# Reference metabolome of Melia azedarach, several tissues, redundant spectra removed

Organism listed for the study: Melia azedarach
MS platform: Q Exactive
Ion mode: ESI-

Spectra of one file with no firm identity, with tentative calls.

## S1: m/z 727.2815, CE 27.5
119.0503;91(C8H7O-) 120.0537;4 163.0401;100(C9H7O3-) 164.0435;5 325.0926;22 326.0959;2
Best ion formula, uncertain: C34H47O17-.

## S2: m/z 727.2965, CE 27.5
59.0138;67(C2H3O2-) 61.9883;100 71.0135;7(C3H3O2-) 72.9929;7(C2HO3-) 85.0294;5(C4H5O2-) 96.9601;37 99.0451;30(C5H7O2-) 121.0295;45(C7H5O2-)
147.0451;51(C9H7O2-) 159.0810;5(C11H11O-) 649.2643;29 667.2734;11 696.2994;6 727.2972;73(C38H47O14- (precursor))
Best ion formula, uncertain: C38H47O14-.

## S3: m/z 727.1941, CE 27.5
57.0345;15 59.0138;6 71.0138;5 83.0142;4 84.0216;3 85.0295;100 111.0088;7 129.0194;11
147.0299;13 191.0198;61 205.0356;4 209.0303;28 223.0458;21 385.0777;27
By mass alone: 111.0088 C5H3O3-, 85.0295 C4H5O2-, 59.0138 C2H3O2-, 57.0345 C3H5O-. No confident formula. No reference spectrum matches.

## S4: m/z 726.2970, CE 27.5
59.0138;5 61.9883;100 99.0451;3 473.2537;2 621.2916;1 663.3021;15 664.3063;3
Formula candidates: C27H53NO19P- (100% of fragment height); C38H50NO9P2- (100% of fragment height). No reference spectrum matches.

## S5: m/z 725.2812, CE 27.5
59.0138;29(C2H3O2-) 61.9883;19 71.0137;5(C3H3O2-) 99.0088;15(C4H3O3-) 121.0656;3 147.0451;15(C9H7O2-) 389.1239;14 459.1656;14
475.1973;10(C25H31O9-) 485.1794;3 503.1922;100(C26H31O10-) 504.1954;16 517.2228;4 605.2408;2
Best ion formula, uncertain: C38H45O14-.

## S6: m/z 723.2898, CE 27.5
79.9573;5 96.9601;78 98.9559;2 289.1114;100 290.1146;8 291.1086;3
Formula candidates: C32H51O16S- (95% of fragment height). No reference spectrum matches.

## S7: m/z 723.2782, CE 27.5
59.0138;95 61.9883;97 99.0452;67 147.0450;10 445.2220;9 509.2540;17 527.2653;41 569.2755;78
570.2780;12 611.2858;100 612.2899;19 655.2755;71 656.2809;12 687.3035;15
Precursor loses HCl to 687.3035. By mass alone: 99.0452 C5H7O2-, 59.0138 C2H3O2-. No confident formula. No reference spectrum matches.

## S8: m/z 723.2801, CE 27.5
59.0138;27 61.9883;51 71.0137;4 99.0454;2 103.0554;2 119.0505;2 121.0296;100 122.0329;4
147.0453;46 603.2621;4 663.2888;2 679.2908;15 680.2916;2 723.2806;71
Precursor loses CO2 to 679.2908. By mass alone: 59.0138 C2H3O2-. Formula candidates: C37H48N4O5PS2- (97% of fragment height). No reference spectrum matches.

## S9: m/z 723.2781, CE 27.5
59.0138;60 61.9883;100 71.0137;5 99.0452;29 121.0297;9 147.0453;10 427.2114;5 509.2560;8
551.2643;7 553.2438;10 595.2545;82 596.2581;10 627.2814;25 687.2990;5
By mass alone: 99.0452 C5H7O2-, 59.0138 C2H3O2-. No confident formula. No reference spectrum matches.

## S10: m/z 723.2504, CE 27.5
59.0138;12(C2H3O2-) 71.0138;10(C3H3O2-) 85.0296;17(C4H5O2-) 87.0087;10(C3H3O3-) 96.9602;19 103.0402;25(C4H7O3-) 283.0611;10(C16H11O5-) 291.1274;15
297.0769;6(C17H13O5-) 309.0766;6 312.1001;6(C18H16O5-•) 412.1159;7 487.1616;6(C25H27O10-) 723.2494;100(C34H43O17- (precursor))
Best ion formula, uncertain: C34H43O17-.

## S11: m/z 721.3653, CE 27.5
59.0138;19(C2H3O2-) 61.9883;49 99.0088;18(C4H3O3-) 163.1129;12(C11H15O-) 171.1029;11(C9H15O3-) 181.1232;15(C11H17O2-) 199.1336;10(C11H19O3-) 207.1026;25(C12H15O3-)
209.1182;46(C12H17O3-) 225.1130;36(C12H17O4-) 243.1236;19(C12H19O5-) 689.3387;100(C33H53O15- (loss of CH4O)) 690.3409;16 721.3682;10(C34H57O16- (precursor))
Best ion formula, uncertain: C34H57O16-.

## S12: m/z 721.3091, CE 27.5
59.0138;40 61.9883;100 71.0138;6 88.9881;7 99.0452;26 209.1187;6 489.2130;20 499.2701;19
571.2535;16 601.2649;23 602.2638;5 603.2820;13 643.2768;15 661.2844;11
By mass alone: 99.0452 C5H7O2-, 71.0138 C3H3O2-, 59.0138 C2H3O2-. No confident formula. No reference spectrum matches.

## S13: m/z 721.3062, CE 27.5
59.0138;24(C2H3O2-) 71.0138;15(C3H3O2-) 72.9931;10(C2HO3-) 84.0217;19 85.0295;15(C4H5O2-) 87.0087;37(C3H3O3-) 113.0245;30(C5H5O3-) 473.2538;12
487.2696;11 515.2650;86(C29H39O8-) 516.2678;13 529.2811;46(C30H41O8-) 557.2753;100(C31H41O9-) 558.2792;15
Best ion formula, uncertain: C36H49O15-.

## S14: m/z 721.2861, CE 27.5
59.0138;100(C2H3O2-) 61.9883;9 97.0297;2 121.0296;73(C7H5O2-) 122.0327;3 557.2574;2 591.2601;9(C34H39O9-) 592.2658;2
617.2747;9 618.2753;2 619.2533;5 637.2650;2 679.2758;5(C37H43O12- (loss of C2H2O)) 721.2858;4(C39H45O13- (precursor))
C39H45O13-; most likely C39H46O13 as [M-H]-. No structure assigned.

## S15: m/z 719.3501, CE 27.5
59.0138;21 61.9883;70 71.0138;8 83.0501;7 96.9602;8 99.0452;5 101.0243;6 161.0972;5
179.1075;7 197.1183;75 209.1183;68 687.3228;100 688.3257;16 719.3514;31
Best ion formula, uncertain: C34H55O16-.

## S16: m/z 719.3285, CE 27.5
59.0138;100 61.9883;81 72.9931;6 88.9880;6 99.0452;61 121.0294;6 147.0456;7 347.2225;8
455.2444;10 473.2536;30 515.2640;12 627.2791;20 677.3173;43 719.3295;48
Best ion formula, uncertain: C37H51O14-.

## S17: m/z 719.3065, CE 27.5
59.0138;19(C2H3O2-) 61.9883;98 85.0296;6(C4H5O2-) 87.0452;9(C4H7O2-) 99.0452;21(C5H7O2-) 99.9258;5 116.9286;31 121.0296;100(C7H5O2-)
147.0453;12(C9H7O2-) 533.2533;5 551.2658;7(C32H39O8-) 657.3071;20(C39H45O9- (loss of CH2O3)) 658.3093;4 719.2985;15
Best ion formula, uncertain: C40H47O12-. Class: Prenol lipids.

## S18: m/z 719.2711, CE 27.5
59.0138;36(C2H3O2-) 61.9883;61 71.0139;5(C3H3O2-) 85.0295;9(C4H5O2-) 99.0449;4 103.0402;9(C4H7O3-) 121.0296;19(C7H5O2-) 147.0452;100(C9H7O2-)
148.0488;4 265.0921;5 657.2917;4 675.2808;20(C38H43O11- (loss of CO2)) 676.2844;4 719.2710;67(C39H43O13- (precursor))
Best ion formula, uncertain: C39H43O13-.

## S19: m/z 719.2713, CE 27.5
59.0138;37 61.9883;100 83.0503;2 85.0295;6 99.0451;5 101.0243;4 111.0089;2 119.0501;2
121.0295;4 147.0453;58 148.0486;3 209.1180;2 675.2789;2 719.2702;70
Best ion formula, uncertain: C39H43O13-.

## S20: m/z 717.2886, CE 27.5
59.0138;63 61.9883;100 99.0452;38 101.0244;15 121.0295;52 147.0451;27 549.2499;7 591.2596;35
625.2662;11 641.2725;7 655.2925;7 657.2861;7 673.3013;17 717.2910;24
Precursor loses CO2 to 673.3013. By mass alone: 101.0244 C4H5O3-, 99.0452 C5H7O2-, 59.0138 C2H3O2-. Formula candidates: C36H49N2O9S2- (97% of fragment height); C35H45N2O14- (91% of fragment height). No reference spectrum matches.

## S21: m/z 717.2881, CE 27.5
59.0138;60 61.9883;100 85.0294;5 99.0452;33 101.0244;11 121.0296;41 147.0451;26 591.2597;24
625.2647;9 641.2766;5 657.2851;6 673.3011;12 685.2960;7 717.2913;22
Precursor loses CO2 to 673.3011. By mass alone: 101.0244 C4H5O3-, 99.0452 C5H7O2-, 85.0294 C4H5O2-, 59.0138 C2H3O2-. No confident formula. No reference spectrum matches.

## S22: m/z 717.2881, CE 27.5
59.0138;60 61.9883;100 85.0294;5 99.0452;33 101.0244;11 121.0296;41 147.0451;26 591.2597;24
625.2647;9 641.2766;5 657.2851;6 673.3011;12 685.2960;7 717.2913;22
Precursor loses CO2 to 673.3011. By mass alone: 101.0244 C4H5O3-, 99.0452 C5H7O2-, 85.0294 C4H5O2-, 59.0138 C2H3O2-. No confident formula. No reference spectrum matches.

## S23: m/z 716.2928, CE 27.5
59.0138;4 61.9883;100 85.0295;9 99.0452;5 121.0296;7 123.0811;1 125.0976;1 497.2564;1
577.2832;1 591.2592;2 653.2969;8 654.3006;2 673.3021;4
Formula candidates: C36H46NO14- (81% of fragment height). Under C36H46NO14-: fragments: 121.0296 C7H5O2-, 99.0452 C5H7O2-, 85.0295 C4H5O2-. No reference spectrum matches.

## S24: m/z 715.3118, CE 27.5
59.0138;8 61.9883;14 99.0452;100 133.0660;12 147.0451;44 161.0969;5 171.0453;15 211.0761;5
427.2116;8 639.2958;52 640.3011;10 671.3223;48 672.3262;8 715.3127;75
Precursor loses CO2 to 671.3223. By mass alone: 99.0452 C5H7O2-, 59.0138 C2H3O2-. No confident formula. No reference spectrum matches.

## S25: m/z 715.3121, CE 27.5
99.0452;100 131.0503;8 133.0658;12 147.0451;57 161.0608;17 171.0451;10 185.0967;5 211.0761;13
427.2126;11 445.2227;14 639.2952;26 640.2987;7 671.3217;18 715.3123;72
By mass alone: 133.0658 C9H9O-, 99.0452 C5H7O2-. No confident formula. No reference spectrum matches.

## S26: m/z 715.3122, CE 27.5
85.0295;12(C4H5O2-) 99.0452;100(C5H7O2-) 115.0554;11(C9H7-) 141.0711;10(C11H9-) 143.0501;7(C10H7O-) 147.0452;23(C9H7O2-) 157.0659;7(C11H9O-) 184.0527;13(C12H8O2-•)
595.3064;16(C38H43O6-) 627.3322;13 639.2963;17(C39H43O8- (loss of C2H4O3)) 671.3201;10 683.2849;7 715.3123;51(C41H47O11- (precursor))
Best ion formula, uncertain: C41H47O11-.

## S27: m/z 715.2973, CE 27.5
59.0138;100(C2H3O2-) 61.9883;35 68.9957;53 85.0295;39(C4H5O2-) 99.0453;16(C5H7O2-) 112.9857;46 121.0297;10(C7H5O2-) 267.1021;10
281.1190;8(C18H17O3-) 495.2385;58(C29H35O7-) 496.2427;9 537.2480;9 579.2593;34 611.2866;16(C34H43O10-)
Best ion formula, uncertain: C37H47O14-.

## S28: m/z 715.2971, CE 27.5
59.0138;100(C2H3O2-) 61.9883;6 85.0295;60(C4H5O2-) 267.1024;10 281.1180;7 493.2200;6 495.2389;60(C29H35O7-) 496.2423;11
537.2563;10 579.2598;39(C33H39O9-) 580.2628;7 611.2852;17 623.2490;31 624.2540;6
Best ion formula, uncertain: C37H47O14-.

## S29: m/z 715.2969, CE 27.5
59.0138;100(C2H3O2-) 61.9883;15 85.0295;48(C4H5O2-) 99.0452;4(C5H7O2-) 266.0946;6 267.1025;12(C17H15O3-) 281.1176;9 495.2391;71(C29H35O7-)
496.2419;11 537.2495;12(C31H37O8-) 579.2594;41 580.2656;9 611.2859;26(C34H43O10-) 612.2891;5
Best ion formula, uncertain: C37H47O14-.
